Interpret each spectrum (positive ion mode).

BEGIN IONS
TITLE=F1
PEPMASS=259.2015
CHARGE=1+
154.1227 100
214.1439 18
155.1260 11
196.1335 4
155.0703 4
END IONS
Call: Ion formula probably C13H27N2O3+. Likely class: Carboxylic acids and derivatives. It comes off at 3.0 min.
Ranked candidates for C13H23NO3 [M+NH4]+: 0.49 2-[1-[(butanoylamino)methyl]cyclohexyl]acetic acid, CCCC(=O)NCC1(CC(=O)O)CCCCC1 | 0.03 2-[1-[(2-methylpropanoylamino)methyl]cyclohexyl]acetic acid, CC(C)C(=O)NCC1(CC(=O)O)CCCCC1 | 0.48 other
Peak formulas, by exact mass: 154.1227: C9H16NO+ | 196.1335: C11H18NO2+ (C2H9NO lost) | 214.1439: C11H20NO3+ (C2H7N lost)

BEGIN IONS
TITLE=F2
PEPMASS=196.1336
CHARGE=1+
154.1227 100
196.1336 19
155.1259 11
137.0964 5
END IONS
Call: Ion formula probably C11H18NO2+. It comes off at 3.0 min.
Peak formulas, by exact mass: 137.0964: C9H13O+ (C2H5NO lost) | 154.1227: C9H16NO+ (C2H2O lost) | 196.1336: C11H18NO2+ precursor

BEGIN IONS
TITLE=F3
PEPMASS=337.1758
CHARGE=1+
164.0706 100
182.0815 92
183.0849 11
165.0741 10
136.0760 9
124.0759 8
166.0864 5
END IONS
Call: Likely formula C17H24N2O5 ([M+H]+, ion C17H25N2O5+). This scan alone may not settle the call. It comes off at 3.0 min.
Peak formulas, by exact mass: 124.0759: C7H10NO+ | 136.0760: C8H10NO+ | 164.0706: C9H10NO2+ | 166.0864: C9H12NO2+ | 182.0815: C9H12NO3+

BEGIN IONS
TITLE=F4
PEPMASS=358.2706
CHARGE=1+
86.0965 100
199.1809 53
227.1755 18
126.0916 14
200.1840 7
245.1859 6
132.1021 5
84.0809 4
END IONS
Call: Likely formula C18H35N3O4 ([M+H]+, ion C18H36N3O4+). It comes off at 3.0 min.
Ranked candidates for C18H35N3O4 [M+H]+: 0.15 Leu-leu-leu, CC(C)CC(N)C(=O)NC(CC(C)C)C(=O)NC(CC(C)C)C(=O)O | 0.04 Ile-Ile-Ile, CCC(C)C(N)C(=O)NC(C(=O)NC(C(=O)O)C(C)CC)C(C)CC | 0.81 other
Peak formulas, by exact mass: 84.0809: C5H10N+ | 86.0965: C5H12N+ | 126.0916: C7H12NO+ | 132.1021: C6H14NO2+ | 199.1809: C11H23N2O+ | 227.1755: C12H23N2O2+ | 245.1859: C12H25N2O3+

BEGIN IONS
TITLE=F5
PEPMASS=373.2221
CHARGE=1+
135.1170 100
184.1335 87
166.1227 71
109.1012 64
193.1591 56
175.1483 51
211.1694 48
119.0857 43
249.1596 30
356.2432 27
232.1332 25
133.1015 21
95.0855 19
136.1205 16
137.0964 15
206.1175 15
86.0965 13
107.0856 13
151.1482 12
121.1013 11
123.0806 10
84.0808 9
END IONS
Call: Precursor loses C6H10O5 to 211.1694, C6H12O6 to 193.1591. Low-mass fragments fit 166.1227 C10H16NO+, 151.1482 C11H19+, 137.0964 C9H13O+, 135.1170 C10H15+, 133.1015 C10H13+, 123.0806 C8H11O+, 121.1013 C9H13+, 119.0857 C9H11+, 109.1012 C8H13+, 107.0856 C8H11+, 95.0855 C7H11+, 86.0965 C5H12N+, 84.0808 C5H10N+. No confident formula. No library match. It comes off at 3.0 min.

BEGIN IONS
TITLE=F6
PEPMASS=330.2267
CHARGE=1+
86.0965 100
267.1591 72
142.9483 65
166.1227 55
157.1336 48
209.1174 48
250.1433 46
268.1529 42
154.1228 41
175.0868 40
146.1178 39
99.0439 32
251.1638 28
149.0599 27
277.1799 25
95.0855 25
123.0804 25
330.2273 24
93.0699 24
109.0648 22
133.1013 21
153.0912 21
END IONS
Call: Ion formula probably C17H32NO5+. This scan alone may not settle the call. It comes off at 3.0 min.
Ranked candidates for C17H28O5 [M+NH4]+: 0.12 Arteether, CCOC1OC2OC3(C)CCC4C(C)CCC(C1C)C24OO3 | 0.88 other
Peak formulas, by exact mass: 86.0965: C5H12N+ | 93.0699: C7H9+ | 95.0855: C7H11+ | 99.0439: C5H7O2+ | 109.0648: C7H9O+ | 123.0804: C8H11O+ | 133.1013: C10H13+ | 146.1178: C7H16NO2+ | 149.0599: C9H9O2+ | 153.0912: C9H13O2+ | 154.1228: C9H16NO+ | 166.1227: C10H16NO+ | 250.1433: C14H20NO3+ (C3H12O2 lost) | 251.1638: C15H23O3+ (C2H9NO2 lost) | 267.1591: C15H23O4+ (C2H9NO lost) | 277.1799: C17H25O3+ (2 H2O + NH3 lost) | 330.2273: C17H32NO5+ precursor

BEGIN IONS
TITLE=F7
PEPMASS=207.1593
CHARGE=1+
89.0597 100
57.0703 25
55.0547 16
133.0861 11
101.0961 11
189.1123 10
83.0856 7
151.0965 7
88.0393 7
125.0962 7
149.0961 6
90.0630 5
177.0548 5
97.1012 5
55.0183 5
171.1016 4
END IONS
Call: Likely Triethylene glycol monobutyl ether, CCCCOCCOCCOCCO (C10H22O4, [M+H]+). Likely class: Organooxygen compounds. It comes off at 3.1 min.
Ranked candidates for C10H22O4 [M+H]+: 0.83 Triethylene glycol monobutyl ether, CCCCOCCOCCOCCO | 0.17 other
Peak formulas, by exact mass: 55.0183: C3H3O+ | 55.0547: C4H7+ | 57.0703: C4H9+ (piece *CCCC) | 83.0856: C6H11+ | 89.0597: C4H9O2+ (piece *CCOCCO) | 97.1012: C7H13+ | 101.0961: C6H13O+ (piece *CCOCCCC) | 125.0962: C8H13O+ (C2H10O3 lost) | 133.0861: C6H13O3+ (piece *CCOCCOCCO) | 151.0965: C6H15O4+ (piece *OCCOCCOCCO)

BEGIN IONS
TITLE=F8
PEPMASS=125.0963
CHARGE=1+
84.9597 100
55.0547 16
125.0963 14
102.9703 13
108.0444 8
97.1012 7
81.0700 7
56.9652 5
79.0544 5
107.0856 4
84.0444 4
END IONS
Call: Likely formula C8H12O ([M+H]+, ion C8H13O+). Some main peaks are unassigned, so the spectrum may be mixed. It comes off at 3.1 min.

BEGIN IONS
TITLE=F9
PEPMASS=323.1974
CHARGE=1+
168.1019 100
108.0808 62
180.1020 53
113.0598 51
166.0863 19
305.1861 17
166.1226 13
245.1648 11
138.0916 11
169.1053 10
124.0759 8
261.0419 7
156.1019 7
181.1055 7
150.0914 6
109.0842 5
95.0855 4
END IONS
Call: Ion formula probably C17H27N2O4+. It comes off at 3.1 min.
Peak formulas, by exact mass: 95.0855: C7H11+ | 108.0808: C7H10N+ | 113.0598: C6H9O2+ | 124.0759: C7H10NO+ | 138.0916: C8H12NO+ | 150.0914: C9H12NO+ | 156.1019: C8H14NO2+ | 166.0863: C9H12NO2+ | 166.1226: C10H16NO+ | 168.1019: C9H14NO2+ | 180.1020: C10H14NO2+ | 245.1648: C15H21N2O+ (C2H6O3 lost) | 305.1861: C17H25N2O3+ (H2O lost)

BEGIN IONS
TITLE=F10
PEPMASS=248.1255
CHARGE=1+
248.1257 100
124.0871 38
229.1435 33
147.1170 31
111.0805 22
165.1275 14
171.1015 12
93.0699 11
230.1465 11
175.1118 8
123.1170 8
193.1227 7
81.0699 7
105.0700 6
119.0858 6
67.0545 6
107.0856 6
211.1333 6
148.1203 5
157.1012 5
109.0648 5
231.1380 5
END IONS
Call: Composition C12H19NNaO3+; not identified further. This ion alone may not settle the call. It comes off at 3.1 min.
Peak formulas, by exact mass: 67.0545: C5H7+ | 81.0699: C6H9+ | 93.0699: C7H9+ | 105.0700: C8H9+ | 107.0856: C8H11+ | 109.0648: C7H9O+ | 111.0805: C7H11O+ | 119.0858: C9H11+ | 123.1170: C9H15+ | 147.1170: C11H15+ | 157.1012: C12H13+ (H6NNaO3 lost) | 165.1275: C11H17O+ (CH2NNaO2 lost) | 171.1015: C9H15O3+ (C3H4NNa lost) | 175.1118: C12H15O+ (H4NNaO2 lost) | 193.1227: C12H17O2+ (H2NNaO lost) | 211.1333: C12H19O3+ (NNa lost) | 248.1257: C12H19NNaO3+ precursor

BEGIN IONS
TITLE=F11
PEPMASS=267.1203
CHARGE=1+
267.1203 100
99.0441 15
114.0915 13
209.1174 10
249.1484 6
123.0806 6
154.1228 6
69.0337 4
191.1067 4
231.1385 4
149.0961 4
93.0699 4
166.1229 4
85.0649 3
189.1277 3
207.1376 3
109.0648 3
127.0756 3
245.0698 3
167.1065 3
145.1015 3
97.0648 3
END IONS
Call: Likely formula C12H20O5 ([M+Na]+, ion C12H20NaO5+). It comes off at 3.1 min.
Peak formulas, by exact mass: 69.0337: C4H5O+ | 85.0649: C5H9O+ | 93.0699: C7H9+ | 97.0648: C6H9O+ | 99.0441: C5H7O2+ | 109.0648: C7H9O+ | 123.0806: C8H11O+ | 127.0756: C7H11O2+ | 145.1015: C11H13+ | 149.0961: C10H13O+ | 167.1065: C10H15O2+ | 191.1067: C12H15O2+ (H5NaO3 lost) | 209.1174: C12H17O3+ (H3NaO2 lost) | 267.1203: C12H20NaO5+ precursor

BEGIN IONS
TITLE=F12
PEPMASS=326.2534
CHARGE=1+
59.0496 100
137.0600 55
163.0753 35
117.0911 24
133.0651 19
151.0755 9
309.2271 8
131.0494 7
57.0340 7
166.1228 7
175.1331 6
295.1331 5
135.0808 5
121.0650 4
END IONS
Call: Likely PPG (5), CC(O)COC(C)COC(C)COC(C)COC(C)CO or a close isomer (C15H32O6, [M+NH4]+). It comes off at 3.1 min.
Ranked candidates for C15H32O6 [M+NH4]+: 0.27 PPG (5), CC(O)COC(C)COC(C)COC(C)COC(C)CO | 0.15 OCCCOCCCOCCCOCCCOCCCO | 0.58 other
Peak formulas, by exact mass: 57.0340: C3H5O+ | 59.0496: C3H7O+ | 117.0911: C6H13O2+ | 121.0650: C8H9O+ | 133.0651: C9H9O+ | 135.0808: C9H11O+ | 137.0600: C8H9O2+ | 151.0755: C9H11O2+ | 166.1228: C10H16NO+ | 175.1331: C9H19O3+ | 309.2271: C15H33O6+ (NH3 lost)

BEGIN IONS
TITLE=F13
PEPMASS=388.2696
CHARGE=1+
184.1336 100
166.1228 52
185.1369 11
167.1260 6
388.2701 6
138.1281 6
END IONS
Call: Ranked ion formulas (unconfirmed): C20H38NO6+ (score 0.52, explains 81%). Under C20H38NO6+: fragment formulas: 184.1336 C10H18NO2+, 166.1228 C10H16NO+. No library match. It comes off at 3.2 min.

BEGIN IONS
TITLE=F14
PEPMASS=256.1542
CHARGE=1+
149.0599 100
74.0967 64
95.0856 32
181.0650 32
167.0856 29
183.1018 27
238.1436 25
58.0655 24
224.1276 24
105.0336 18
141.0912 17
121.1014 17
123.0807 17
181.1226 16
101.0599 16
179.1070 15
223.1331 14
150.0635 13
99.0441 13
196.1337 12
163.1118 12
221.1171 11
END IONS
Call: Composition C13H22NO4+; not identified further. Likely class: Benzene and substituted derivatives. It comes off at 3.2 min.
Peak formulas, by exact mass: 95.0856: C7H11+ | 99.0441: C5H7O2+ | 101.0599: C5H9O2+ | 105.0336: C7H5O+ | 121.1014: C9H13+ | 123.0807: C8H11O+ | 141.0912: C8H13O2+ | 163.1118: C11H15O+ (C2H7NO3 lost) | 167.0856: C13H11+ (H11NO4 lost) | 179.1070: C11H15O2+ (C2H7NO2 lost) | 181.1226: C11H17O2+ (C2H5NO2 lost) | 183.1018: C10H15O3+ (C3H7NO lost) | 196.1337: C11H18NO2+ (C2H4O2 lost) | 221.1171: C13H17O3+ (H2O + NH3 lost) | 224.1276: C12H18NO3+ (CH4O lost) | 238.1436: C13H20NO3+ (H2O lost)

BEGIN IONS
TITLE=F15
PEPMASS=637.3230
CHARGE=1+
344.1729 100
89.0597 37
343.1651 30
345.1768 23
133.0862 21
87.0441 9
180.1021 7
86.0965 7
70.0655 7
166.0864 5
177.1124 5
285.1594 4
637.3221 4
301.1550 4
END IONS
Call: Low-mass fragments fit 133.0862 C6H13O3+, 89.0597 C4H9O2+, 87.0441 C4H7O2+, 86.0965 C5H12N+, 70.0655 C4H8N+. No confident formula. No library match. It comes off at 3.2 min.
